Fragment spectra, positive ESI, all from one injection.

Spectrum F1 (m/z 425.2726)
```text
213.1234, 1000 <C10H17N2O3+>
185.1649, 147 <C10H21N2O+>
214.1263, 100
335.2046, 70
387.2334, 58
320.7081, 58
425.2699, 58
315.1838, 57
356.2274, 57
417.9918, 55
391.2042, 53
312.1950, 52 <C20H26NO2+>
422.1816, 49
383.9506, 48
394.2090, 41
```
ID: C21H37N4O5+; most likely C21H36N4O5 as [M+H]+. No structure assigned. This scan alone may not settle the call. RT = 3.2 min.
Chance of each structure for C21H36N4O5 [M+H]+: CC(C)CC(N)C(=O)NC(C(=O)N1CCCC1C(=O)N1CCCC1C(=O)O)C(C)C, p=0.17; CCC(C)C(N)C(=O)NC(C(=O)N1CCCC1C(=O)N1CCCC1C(=O)O)C(C)C (in silico), p=0.03; something else, p=0.80

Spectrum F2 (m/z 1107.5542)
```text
439.3549, 1000 <C30H47O2+>
421.3456, 674 <C30H45O+>
440.3582, 316
457.3659, 287 <C30H49O3+>
422.3478, 232
458.3680, 169
1003.8069, 159
753.3561, 147 <C34H57O18+>
597.3748, 133
163.0608, 130 <C6H11O5+>
753.1060, 122
259.0792, 120 <C11H15O7+>
423.3564, 110
571.3976, 107
1107.5564, 105 <C53H87O24+ precursor>
1004.1368, 97
885.4158, 95
826.7285, 92
295.1015, 84 <C11H19O9+>
409.3431, 82 <C29H45O+>
753.6063, 81
1004.4735, 80
205.1595, 74 <C14H21O+>
339.0883, 70 <C19H15O6+>
762.7019, 70
554.3941, 68
576.2914, 68
752.8481, 68
```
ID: [M+H]+ of C53H86O24; probably Soyasaponin A2, CC1(C)CC2C3=CCC4C5(C)CCC(OC6OC(C(=O)O)C(O)C(O)C6OC6OC(CO)C(O)C(O)C6O)C(C)(CO)C5CCC4(C)C3(C)CCC2(C)C(OC2OCC(O)C(OC3OC(CO)C(O)C(O)C3O)C2O)C1O or a near isomer. RT = 5.6 min.
Chance of each structure for C53H86O24 [M+H]+: Soyasaponin A2, CC1(C)CC2C3=CCC4C5(C)CCC(OC6OC(C(=O)O)C(O)C(O)C6OC6OC(CO)C(O)C(O)C6O)C(C)(CO)C5CCC4(C)C3(C)CCC2(C)C(OC2OCC(O)C(OC3OC(CO)C(O)C(O)C3O)C2O)C1O, p=0.45; CC1(C)CC2C3=CCC4C5(C)CCC(OC6OC(C(=O)O)C(O)C(O)C6OC6OC(CO)C(O)C(O)C6O)C(C)(CO)C5CCC4(C)C3(C)CCC2(C)C(OC2OCC(O)C(O)C2OC2OC(CO)C(O)C(O)C2O)C1O, p=0.12; CC1(C)CC2C3=CCC4C5(C)CCC(OC6OC(C(=O)O)C(O)C(O)C6OC6OC(CO)C(O)C(O)C6OC6OC(CO)C(O)C(O)C6O)C(C)(CO)C5CCC4(C)C3(C)CCC2(C)C(OC2OCC(O)C(O)C2O)C1O, p=0.11; something else, p=0.32

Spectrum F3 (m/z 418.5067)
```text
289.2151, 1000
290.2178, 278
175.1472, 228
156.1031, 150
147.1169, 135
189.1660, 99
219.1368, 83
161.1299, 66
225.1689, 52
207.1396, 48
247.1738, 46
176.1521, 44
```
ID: Low-mass fragments fit 156.1031 C8H14NO2+, 147.1169 C11H15+. RT = 12.3 min

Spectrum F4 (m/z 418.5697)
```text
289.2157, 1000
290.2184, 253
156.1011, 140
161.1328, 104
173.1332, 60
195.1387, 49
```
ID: Low-mass fragments fit 173.1332 C13H17+, 161.1328 C12H17+. RT = 12.7 min

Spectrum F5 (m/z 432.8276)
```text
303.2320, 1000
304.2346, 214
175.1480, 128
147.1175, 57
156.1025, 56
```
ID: Low-mass fragments fit 156.1025 C8H14NO2+, 147.1175 C11H15+. RT = 13.2 min

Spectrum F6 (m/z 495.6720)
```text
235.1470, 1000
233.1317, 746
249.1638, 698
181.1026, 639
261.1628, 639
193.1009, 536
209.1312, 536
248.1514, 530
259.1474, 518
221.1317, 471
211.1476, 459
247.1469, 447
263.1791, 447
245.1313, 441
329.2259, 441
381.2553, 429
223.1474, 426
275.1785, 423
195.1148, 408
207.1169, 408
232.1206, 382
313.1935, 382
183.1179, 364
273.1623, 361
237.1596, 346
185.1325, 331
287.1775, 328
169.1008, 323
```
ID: Low-mass fragments fit 169.1008 C13H13+. RT = 14.6 min

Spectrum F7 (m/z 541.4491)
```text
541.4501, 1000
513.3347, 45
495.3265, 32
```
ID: Tentative composition C38H57N2+. This scan alone may not settle the call. RT = 15.5 min

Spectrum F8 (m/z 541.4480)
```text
541.4500, 1000 <C38H57N2+ precursor>
337.2623, 115 <C23H33N2+>
282.2790, 42
```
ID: Tentative composition C38H57N2+. This scan alone may not settle the call. RT = 15.6 min.
Chance of each structure for C38H56N2 [M+H]+: Sandacrabin A, CC(C)=CCCC(C)=CCCC(C)=CCn1c(C=C(C)CCC=C(C)CCC=C(C)C)nc2cc(C)c(C)cc21, p=0.29; 2,3,5,6-tetrakis(octa-2,7-dienyl)benzene-1,4-diamine, C=CCCCC=CCc1c(N)c(CC=CCCCC=C)c(CC=CCCCC=C)c(N)c1CC=CCCCC=C, p=0.06; something else, p=0.65

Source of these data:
Source: Sorangium cellulosum
Instrument: maXis 4G
Method: SPL-MS2
Medium: H medium
Extract: culture extract
Strain: So ce38
Title: Sorangium cellulosum So ce38 and So ceGT47, various media, auto-MS2 and SPL-MS2
Accession: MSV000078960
